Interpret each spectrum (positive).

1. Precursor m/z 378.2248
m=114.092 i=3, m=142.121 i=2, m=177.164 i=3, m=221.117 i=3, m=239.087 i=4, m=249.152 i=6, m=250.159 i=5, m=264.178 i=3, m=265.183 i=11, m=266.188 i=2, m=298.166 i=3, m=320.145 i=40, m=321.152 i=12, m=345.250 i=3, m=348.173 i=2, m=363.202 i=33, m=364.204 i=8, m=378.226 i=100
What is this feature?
Likely formula C25H31NS ([M+H]+, ion C25H32NS+). Estimated probability 0.82. Elutes at 8.7 min.
Peak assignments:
177.164 C13H21+
249.152 C18H19N+•
250.159 C18H20N+
264.178 C16H26NS+
265.183 C19H23N+•
320.145 C21H22NS+
363.202 C24H29NS+•
378.226 C25H32NS+ (precursor)

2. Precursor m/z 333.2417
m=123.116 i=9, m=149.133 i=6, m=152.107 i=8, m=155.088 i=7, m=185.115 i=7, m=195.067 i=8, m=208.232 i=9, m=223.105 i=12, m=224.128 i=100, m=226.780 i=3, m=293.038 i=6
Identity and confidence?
Best ion formula, uncertain: C19H34NaO3+. Another ion of the same compound would help confirm this. Much of the strong signal is not assigned to this ion. Elutes at 7.4 min.

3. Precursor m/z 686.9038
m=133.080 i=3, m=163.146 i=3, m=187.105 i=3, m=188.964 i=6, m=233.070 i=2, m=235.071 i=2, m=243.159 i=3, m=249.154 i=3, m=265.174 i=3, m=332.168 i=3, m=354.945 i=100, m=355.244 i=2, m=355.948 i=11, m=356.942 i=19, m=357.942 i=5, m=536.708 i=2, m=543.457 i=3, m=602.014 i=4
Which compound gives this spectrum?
Reads as inorganic or metal-containing ion. Estimated probability 0.80. Elutes at 6.7 min.

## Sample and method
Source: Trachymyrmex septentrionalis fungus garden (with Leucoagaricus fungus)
Mass spectrometer: maXis
Extract: dichloromethane-methanol 2:1
Material: fungus garden
Latitude and longitude as deposited: 33.08 N, 81.77 W
Setting: Georgia (colony collection site)
Method: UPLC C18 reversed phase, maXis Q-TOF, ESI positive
Health: healthy
Project: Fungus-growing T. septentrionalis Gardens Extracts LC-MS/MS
